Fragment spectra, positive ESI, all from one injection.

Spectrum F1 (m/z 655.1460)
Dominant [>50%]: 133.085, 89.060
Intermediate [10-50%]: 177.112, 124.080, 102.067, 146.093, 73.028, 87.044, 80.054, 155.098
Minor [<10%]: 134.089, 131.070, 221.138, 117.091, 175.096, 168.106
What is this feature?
Fragments with one fitting formula: 89.060 C4H9O2+, 87.044 C4H7O2+, 73.028 C3H5O2+. Commonly read as 89.060 (polyethylene glycol unit), though other structures fit. RT = 316 s

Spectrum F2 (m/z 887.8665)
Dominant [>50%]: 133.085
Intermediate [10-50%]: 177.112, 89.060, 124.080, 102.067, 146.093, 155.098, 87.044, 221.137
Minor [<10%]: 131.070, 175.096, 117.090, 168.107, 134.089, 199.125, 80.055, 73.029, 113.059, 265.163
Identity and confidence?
Fragments with one fitting formula: 89.060 C4H9O2+, 87.044 C4H7O2+, 73.029 C3H5O2+. Commonly read as 89.060 (polyethylene glycol unit), though other structures fit. RT = 316 s

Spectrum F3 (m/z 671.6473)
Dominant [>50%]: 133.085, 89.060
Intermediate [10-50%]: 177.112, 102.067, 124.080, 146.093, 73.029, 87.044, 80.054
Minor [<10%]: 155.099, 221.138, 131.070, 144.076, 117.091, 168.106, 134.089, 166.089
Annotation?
Fragments with one fitting formula: 89.060 C4H9O2+, 87.044 C4H7O2+, 73.029 C3H5O2+. Commonly read as 89.060 (polyethylene glycol unit), though other structures fit. RT = 316 s

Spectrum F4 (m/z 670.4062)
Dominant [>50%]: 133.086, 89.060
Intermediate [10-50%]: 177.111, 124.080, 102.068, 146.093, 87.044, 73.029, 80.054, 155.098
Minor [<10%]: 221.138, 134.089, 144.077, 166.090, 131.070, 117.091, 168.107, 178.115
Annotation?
Fragments with one fitting formula: 89.060 C4H9O2+, 87.044 C4H7O2+, 73.029 C3H5O2+. Commonly read as 89.060 (polyethylene glycol unit), though other structures fit. RT = 316 s

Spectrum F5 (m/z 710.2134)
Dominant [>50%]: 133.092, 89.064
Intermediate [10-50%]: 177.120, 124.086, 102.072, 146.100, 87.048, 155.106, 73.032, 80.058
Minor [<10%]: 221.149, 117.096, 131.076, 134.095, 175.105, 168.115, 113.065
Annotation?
No annotation. RT = 319 s

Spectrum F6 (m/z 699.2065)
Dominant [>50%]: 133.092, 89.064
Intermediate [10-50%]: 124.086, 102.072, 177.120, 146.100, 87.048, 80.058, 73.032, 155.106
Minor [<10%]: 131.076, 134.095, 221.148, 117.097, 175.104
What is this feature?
Unassigned. RT = 319 s

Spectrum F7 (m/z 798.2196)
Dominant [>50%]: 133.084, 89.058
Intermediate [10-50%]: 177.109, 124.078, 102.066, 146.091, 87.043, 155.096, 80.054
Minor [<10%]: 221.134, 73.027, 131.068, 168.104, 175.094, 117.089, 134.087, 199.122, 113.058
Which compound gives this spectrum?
Fragments with one fitting formula: 89.058 C4H9O2+, 87.043 C4H7O2+, 73.027 C3H5O2+. Commonly read as 89.058 (polyethylene glycol unit), though other structures fit. RT = 324 s

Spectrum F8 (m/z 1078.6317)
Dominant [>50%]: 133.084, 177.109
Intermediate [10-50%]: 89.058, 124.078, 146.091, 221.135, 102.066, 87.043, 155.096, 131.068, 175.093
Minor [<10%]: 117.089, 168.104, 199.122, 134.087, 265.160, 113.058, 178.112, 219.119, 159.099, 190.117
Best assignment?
Fragments with one fitting formula: 89.058 C4H9O2+, 87.043 C4H7O2+. Commonly read as 89.058 (polyethylene glycol unit), though other structures fit. RT = 324 s

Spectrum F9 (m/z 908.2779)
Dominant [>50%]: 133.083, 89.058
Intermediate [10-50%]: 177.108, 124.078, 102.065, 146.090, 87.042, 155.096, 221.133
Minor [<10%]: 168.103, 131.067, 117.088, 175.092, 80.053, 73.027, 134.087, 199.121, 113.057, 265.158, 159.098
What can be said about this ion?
Fragments with one fitting formula: 146.090 C5H12N3O2+, 89.058 C4H9O2+, 87.042 C4H7O2+, 73.027 C3H5O2+. Commonly read as 89.058 (polyethylene glycol unit), though other structures fit. RT = 328 s

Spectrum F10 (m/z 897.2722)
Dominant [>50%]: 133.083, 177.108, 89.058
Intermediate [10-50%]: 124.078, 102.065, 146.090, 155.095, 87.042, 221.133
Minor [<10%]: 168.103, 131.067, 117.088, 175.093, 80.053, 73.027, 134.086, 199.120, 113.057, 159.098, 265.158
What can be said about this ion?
Fragments with one fitting formula: 146.090 C5H12N3O2+, 89.058 C4H9O2+, 87.042 C4H7O2+, 73.027 C3H5O2+. Commonly read as 89.058 (polyethylene glycol unit), though other structures fit. RT = 328 s

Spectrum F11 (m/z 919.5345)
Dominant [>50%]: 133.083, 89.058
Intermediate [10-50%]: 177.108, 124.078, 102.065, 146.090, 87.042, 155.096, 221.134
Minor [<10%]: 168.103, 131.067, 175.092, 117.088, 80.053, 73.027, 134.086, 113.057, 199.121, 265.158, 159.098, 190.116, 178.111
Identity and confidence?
Fragments with one fitting formula: 146.090 C5H12N3O2+, 89.058 C4H9O2+, 87.042 C4H7O2+, 73.027 C3H5O2+. Commonly read as 89.058 (polyethylene glycol unit), though other structures fit. RT = 328 s

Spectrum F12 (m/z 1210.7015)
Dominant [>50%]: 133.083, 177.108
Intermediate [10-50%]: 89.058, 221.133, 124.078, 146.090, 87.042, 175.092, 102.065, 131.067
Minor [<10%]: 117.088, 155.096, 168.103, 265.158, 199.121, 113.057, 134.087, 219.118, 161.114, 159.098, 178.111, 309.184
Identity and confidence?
Fragments with one fitting formula: 146.090 C5H12N3O2+, 89.058 C4H9O2+, 87.042 C4H7O2+. Commonly read as 89.058 (polyethylene glycol unit), though other structures fit. RT = 329 s

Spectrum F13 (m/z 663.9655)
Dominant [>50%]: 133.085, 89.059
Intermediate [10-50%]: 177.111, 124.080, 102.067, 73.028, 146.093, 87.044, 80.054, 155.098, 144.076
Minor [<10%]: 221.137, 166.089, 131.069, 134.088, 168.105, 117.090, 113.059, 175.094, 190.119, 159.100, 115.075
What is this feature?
Fragments with one fitting formula: 89.059 C4H9O2+, 87.044 C4H7O2+, 73.028 C3H5O2+. Commonly read as 89.059 (polyethylene glycol unit), though other structures fit. RT = 337 s

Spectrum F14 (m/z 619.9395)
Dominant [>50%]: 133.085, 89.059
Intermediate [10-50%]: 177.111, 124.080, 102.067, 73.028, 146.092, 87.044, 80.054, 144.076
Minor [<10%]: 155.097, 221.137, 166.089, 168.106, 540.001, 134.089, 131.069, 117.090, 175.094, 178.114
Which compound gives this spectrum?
Fragments with one fitting formula: 89.059 C4H9O2+, 87.044 C4H7O2+, 73.028 C3H5O2+. Commonly read as 89.059 (polyethylene glycol unit), though other structures fit. RT = 338 s

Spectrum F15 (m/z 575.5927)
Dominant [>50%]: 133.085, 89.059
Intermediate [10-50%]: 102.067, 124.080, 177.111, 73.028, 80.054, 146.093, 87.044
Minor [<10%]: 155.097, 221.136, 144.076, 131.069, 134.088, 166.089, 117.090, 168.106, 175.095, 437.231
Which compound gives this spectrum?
Fragments with one fitting formula: 89.059 C4H9O2+, 87.044 C4H7O2+, 73.028 C3H5O2+. Commonly read as 89.059 (polyethylene glycol unit), though other structures fit. RT = 338 s

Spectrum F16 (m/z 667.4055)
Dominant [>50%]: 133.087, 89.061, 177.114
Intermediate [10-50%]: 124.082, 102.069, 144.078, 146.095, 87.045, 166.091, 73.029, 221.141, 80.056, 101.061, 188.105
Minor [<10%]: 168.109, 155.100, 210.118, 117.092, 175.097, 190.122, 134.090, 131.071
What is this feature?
Fragments with one fitting formula: 89.061 C4H9O2+, 87.045 C4H7O2+, 73.029 C3H5O2+. Commonly read as 89.061 (polyethylene glycol unit), though other structures fit. RT = 341 s

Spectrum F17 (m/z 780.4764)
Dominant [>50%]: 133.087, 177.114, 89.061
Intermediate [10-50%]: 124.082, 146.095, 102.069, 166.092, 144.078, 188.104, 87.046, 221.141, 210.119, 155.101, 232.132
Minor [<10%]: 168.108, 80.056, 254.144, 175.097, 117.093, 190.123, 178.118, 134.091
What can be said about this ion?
Fragments with one fitting formula: 117.093 C6H13O2+, 89.061 C4H9O2+, 87.046 C4H7O2+. Commonly read as 89.061 (polyethylene glycol unit), though other structures fit. RT = 341 s

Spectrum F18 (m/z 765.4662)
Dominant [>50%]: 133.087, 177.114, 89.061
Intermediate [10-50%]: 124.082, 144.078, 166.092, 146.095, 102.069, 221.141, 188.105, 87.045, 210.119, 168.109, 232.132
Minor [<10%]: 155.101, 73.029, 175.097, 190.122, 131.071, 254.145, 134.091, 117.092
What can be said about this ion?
Fragments with one fitting formula: 117.092 C6H13O2+, 89.061 C4H9O2+, 87.045 C4H7O2+, 73.029 C3H5O2+. Commonly read as 89.061 (polyethylene glycol unit), though other structures fit. RT = 341 s

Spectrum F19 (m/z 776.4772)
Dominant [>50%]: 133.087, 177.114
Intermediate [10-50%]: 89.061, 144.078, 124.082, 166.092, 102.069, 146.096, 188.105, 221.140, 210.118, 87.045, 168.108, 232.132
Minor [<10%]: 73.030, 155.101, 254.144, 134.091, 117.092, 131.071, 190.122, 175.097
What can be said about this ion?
Fragments with one fitting formula: 89.061 C4H9O2+, 87.045 C4H7O2+, 73.030 C3H5O2+. Commonly read as 89.061 (polyethylene glycol unit), though other structures fit. RT = 342 s

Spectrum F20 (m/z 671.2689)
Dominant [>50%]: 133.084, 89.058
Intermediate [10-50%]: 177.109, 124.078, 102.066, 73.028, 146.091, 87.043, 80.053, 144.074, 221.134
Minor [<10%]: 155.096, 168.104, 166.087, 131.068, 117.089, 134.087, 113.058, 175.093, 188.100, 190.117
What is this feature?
Fragments with one fitting formula: 89.058 C4H9O2+, 87.043 C4H7O2+, 73.028 C3H5O2+. Commonly read as 89.058 (polyethylene glycol unit), though other structures fit. RT = 342 s

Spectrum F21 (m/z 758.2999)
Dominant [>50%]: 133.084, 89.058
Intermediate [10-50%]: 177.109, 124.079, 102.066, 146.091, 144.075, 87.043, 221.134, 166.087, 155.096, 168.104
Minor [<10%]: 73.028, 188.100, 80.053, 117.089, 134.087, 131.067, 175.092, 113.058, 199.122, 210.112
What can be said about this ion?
Fragments with one fitting formula: 144.075 C5H10N3O2+, 89.058 C4H9O2+, 87.043 C4H7O2+, 73.028 C3H5O2+. Commonly read as 89.058 (polyethylene glycol unit), though other structures fit. RT = 343 s

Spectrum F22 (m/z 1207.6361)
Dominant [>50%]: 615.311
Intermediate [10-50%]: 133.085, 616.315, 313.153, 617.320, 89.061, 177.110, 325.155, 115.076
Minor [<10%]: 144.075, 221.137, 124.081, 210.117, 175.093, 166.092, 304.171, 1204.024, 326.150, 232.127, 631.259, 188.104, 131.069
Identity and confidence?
The ion is C66H88N8NaO12+. This scan alone may not settle the call. Much of the strong signal is not assigned to this ion. RT = 350 s

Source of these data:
Organism or sample type: Homo sapiens
Acquired on: maXis
Study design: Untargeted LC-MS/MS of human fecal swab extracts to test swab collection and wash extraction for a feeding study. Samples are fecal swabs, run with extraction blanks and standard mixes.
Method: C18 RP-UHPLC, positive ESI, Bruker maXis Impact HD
Material: feces (swab extract)
Extract: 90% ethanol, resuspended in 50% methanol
Dataset: feeding study
